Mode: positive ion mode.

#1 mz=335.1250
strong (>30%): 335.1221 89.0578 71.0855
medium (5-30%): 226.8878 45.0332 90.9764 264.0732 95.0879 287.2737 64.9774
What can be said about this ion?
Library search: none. Formula: undetermined. Small ions: 71.0855 C5H11+, 45.0332 C2H5O+.

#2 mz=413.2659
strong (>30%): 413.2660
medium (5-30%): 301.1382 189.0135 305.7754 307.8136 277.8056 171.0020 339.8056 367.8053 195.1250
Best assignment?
Ion formula probably C24H38NaO4+.

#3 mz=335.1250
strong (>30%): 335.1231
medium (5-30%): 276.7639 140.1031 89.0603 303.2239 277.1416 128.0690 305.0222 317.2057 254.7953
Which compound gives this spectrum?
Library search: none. Formula: undetermined. Small ions: 89.0603 C4H9O2+. Often a marker: 89.0603 (polyethylene glycol unit); isomers are possible.

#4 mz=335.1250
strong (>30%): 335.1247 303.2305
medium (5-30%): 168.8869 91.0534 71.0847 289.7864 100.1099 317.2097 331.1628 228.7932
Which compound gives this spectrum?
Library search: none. Formula: undetermined. Small ions: 91.0534 C7H7+, 71.0847 C5H11+. Often a marker: 91.0534 (benzyl or tropylium); isomers are possible.

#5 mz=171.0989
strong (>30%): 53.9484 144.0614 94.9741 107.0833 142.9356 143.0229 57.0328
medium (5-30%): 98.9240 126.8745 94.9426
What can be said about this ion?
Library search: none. Formula: undetermined. Precursor loses CH2O2 + H2O to 107.0833. Small ions: 57.0328 C3H5O+.

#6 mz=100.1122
strong (>30%): 44.0502 [C2H6N+ (loss of C4H8)] 55.0551 [C4H7+ (loss of C2H7N)]
medium (5-30%): 58.0291 100.1117 [C6H14N+ (precursor)] 72.0806 [C4H10N+ (loss of C2H4)] 71.9298 72.9373 83.0857 [C6H11+ (loss of NH3)] 69.0326 41.0383 [C3H5+ (loss of C3H9N)]
Which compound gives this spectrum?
Ion formula probably C6H14N+. The call may need more than this one scan. Confidence 0.84.
Candidates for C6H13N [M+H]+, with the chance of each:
  0.09 CC1CCCCN1
  0.05 Cyclohexylamine, NC1CCCCC1
  0.86 something else

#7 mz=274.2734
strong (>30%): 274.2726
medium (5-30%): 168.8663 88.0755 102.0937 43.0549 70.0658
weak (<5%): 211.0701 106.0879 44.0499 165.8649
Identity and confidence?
Ion formula C16H36NO2+; adduct and structure open.

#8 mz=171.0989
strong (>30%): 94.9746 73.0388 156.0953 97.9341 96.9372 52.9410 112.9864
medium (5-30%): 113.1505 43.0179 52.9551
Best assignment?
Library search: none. Formula: undetermined.

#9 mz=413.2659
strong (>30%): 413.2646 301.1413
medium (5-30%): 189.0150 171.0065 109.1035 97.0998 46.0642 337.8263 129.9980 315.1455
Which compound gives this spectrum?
Tentatively Diisooctyl phthalate, CC(C)CCCCCOC(=O)c1ccccc1C(=O)OCCCCCC(C)C or a related isomer (C24H38O4, [M+Na]+).

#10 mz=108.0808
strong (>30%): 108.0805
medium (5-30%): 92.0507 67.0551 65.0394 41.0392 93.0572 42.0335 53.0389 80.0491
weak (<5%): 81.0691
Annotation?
Ion formula probably C7H10N+. The call may need more than this one scan.

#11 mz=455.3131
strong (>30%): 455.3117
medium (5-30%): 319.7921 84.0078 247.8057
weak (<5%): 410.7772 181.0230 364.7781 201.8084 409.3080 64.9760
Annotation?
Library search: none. Formula: undetermined. Precursor loses CH2O2 to 409.3080. Small ions: 84.0078 C3H2NO2+.

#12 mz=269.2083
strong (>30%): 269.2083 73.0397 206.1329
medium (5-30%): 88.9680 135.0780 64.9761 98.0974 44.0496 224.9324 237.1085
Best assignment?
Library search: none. Formula: undetermined. Small ions: 44.0496 C2H6N+.

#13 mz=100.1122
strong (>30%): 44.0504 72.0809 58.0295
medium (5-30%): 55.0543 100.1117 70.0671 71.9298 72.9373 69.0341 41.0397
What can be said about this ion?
Ion formula probably C6H14N+. The call may need more than this one scan.

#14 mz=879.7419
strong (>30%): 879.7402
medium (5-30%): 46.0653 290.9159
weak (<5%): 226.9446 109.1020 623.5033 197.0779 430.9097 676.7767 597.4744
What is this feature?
Ion formula probably C57H99O6+.

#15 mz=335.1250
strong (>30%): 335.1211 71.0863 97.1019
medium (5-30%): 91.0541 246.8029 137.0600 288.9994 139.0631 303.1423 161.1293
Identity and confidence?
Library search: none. Formula: undetermined. Small ions: 137.0600 C8H9O2+, 91.0541 C7H7+. Often a marker: 91.0541 (benzyl or tropylium); isomers are possible.

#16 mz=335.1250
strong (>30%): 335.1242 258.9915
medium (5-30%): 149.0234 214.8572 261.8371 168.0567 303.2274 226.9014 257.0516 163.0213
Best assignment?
Ion formula probably C19H20NaO4+. This scan alone may not settle the call.

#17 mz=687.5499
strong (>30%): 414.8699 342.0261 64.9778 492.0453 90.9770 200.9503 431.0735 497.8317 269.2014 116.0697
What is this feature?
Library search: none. Formula: undetermined. Small ions: 116.0697 C5H10NO2+.

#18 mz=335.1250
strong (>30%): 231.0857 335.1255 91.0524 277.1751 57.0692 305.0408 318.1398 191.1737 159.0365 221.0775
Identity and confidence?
Ion formula probably C19H20NaO4+.

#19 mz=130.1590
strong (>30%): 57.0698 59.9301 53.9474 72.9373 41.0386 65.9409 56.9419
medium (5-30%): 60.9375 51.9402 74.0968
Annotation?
Ion formula C8H20N+; adduct and structure open. Some main peaks are unassigned, so the spectrum may be mixed.

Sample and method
Organism or sample type: Homo sapiens
Instrument: 6545 Q-TOF LC/MS
Data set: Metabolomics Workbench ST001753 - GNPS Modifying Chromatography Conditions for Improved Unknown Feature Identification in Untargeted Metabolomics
